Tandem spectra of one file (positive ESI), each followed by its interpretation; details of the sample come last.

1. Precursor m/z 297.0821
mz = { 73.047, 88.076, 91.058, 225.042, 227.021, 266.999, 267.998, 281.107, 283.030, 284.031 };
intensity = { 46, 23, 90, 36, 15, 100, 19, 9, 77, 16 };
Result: Likely siloxane background ion. Estimated probability 0.95. tR 148 s. Energy setting: 55.

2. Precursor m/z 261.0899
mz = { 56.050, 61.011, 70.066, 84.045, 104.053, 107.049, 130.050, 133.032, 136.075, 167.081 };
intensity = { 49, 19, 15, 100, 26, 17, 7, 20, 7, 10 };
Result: Tentatively PyroGlu-Met, CSCCC(NC(=O)C1CCC(=O)N1)C(=O)O or a related isomer (C10H16N2O4S, [M+H]+). Class: Carboxylic acids and derivatives. Estimated probability 0.60. tR 144 s. Energy setting: 55.
Annotated peaks: 56.050: C3H6N+; 61.011: C2H5S+; 70.066: C4H8N+; 84.045: C4H6NO+; 104.053: C4H10NS+; 107.049: C7H7O+; 130.050: C5H8NO3+; 133.032: C5H9O2S+; 136.075: C8H10NO+; 167.081: C8H11N2O2+
Ranked candidates for C10H16N2O4S [M+H]+: PyroGlu-Met, CSCCC(NC(=O)C1CCC(=O)N1)C(=O)O (33%); something else (67%)

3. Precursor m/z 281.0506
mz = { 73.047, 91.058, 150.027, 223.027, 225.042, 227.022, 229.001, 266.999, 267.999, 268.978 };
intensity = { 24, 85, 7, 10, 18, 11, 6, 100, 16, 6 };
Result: Likely siloxane background ion. Estimated probability 0.95. tR 148 s. Energy setting: 55.

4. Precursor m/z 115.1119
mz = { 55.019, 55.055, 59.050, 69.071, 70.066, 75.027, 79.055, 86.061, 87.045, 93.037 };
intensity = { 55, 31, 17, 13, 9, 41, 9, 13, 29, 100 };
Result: Ion C7H15O+, likely [M+H]+ of C7H14O; structure open. The spectrum may be mixed. tR 157 s. Energy setting: 55.

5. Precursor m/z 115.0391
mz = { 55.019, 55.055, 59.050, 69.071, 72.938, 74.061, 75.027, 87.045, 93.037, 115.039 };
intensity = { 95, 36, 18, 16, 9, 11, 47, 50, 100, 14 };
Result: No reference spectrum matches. No confident formula. Neutral losses: CO to 87.045, C2H4O2 to 55.019. Low-mass fragments fit 87.045 C4H7O2+. tR 151 s. Energy setting: 55.

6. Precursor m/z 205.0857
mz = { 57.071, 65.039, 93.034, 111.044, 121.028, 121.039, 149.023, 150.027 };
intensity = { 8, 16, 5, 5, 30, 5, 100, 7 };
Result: Likely Monobutyl phthalate, CCCCOC(=O)c1ccccc1C(=O)O or a close isomer (C12H14O4, [M+H-H2O]+). Class: Benzene and substituted derivatives. Estimated probability 0.87. tR 146 s. Energy setting: 55.
Annotated peaks: 57.071: C4H9+; 65.039: C5H5+; 93.034: C6H5O+; 111.044: C6H7O2+; 121.028: C7H5O2+; 149.023: C8H5O3+
Ranked candidates for C12H14O4 [M+H-H2O]+: Monobutyl phthalate, CCCCOC(=O)c1ccccc1C(=O)O (35%); something else (65%)

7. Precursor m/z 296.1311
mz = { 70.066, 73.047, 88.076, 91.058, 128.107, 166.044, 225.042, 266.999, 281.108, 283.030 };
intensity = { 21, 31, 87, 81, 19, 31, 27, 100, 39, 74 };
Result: Tentative composition C15H22NO3S+. Estimated probability 0.69. tR 153 s. Energy setting: 55.
Annotated peaks: 70.066: C4H8N+; 88.076: C4H10NO+; 91.058: C4H11S+; 128.107: C7H14NO+; 166.044: C9H10OS+•; 281.108: C14H19NO3S+•
Ranked candidates for C15H21NO3S [M+H]+: CS(=O)c1ccc(C(=O)C(C)(C)N2CCOCC2)cc1 (in silico) (13%); CSc1ccc(C(=O)C(C)(C)N2CCOCC2)cc1O (in silico) (3%); something else (84%)

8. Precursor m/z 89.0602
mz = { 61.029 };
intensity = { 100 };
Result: Ion C4H9O2+, likely [M+H]+ of C4H8O2; structure open. Estimated probability 0.76. tR 159 s. Energy setting: 55.
Annotated peaks: 61.029: C2H5O2+
Ranked candidates for C4H8O2 [M+H]+: Ethyl acetate, CCOC(C)=O (41%); 2-methoxy-3-methyloxirane, COC1OC1C (5%); 2-methyloxetan-2-ol, CC1(O)CCO1 (4%); something else (50%)

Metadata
Listed for the study as a whole: Human (Intestinal bacteria), Mouse (Intestinal bacteria), Bacteroides (B.fragilis and B.thetaiotaomicron)
MS platform: Thermo Q-Exactive HF
Material: microbial cells
Time: 24 h
Treatment: 13C-labelled inulin tracer
Method: Fmoc-derivatization-LC-HRMS
Run details: sample source: mouse feces
Title: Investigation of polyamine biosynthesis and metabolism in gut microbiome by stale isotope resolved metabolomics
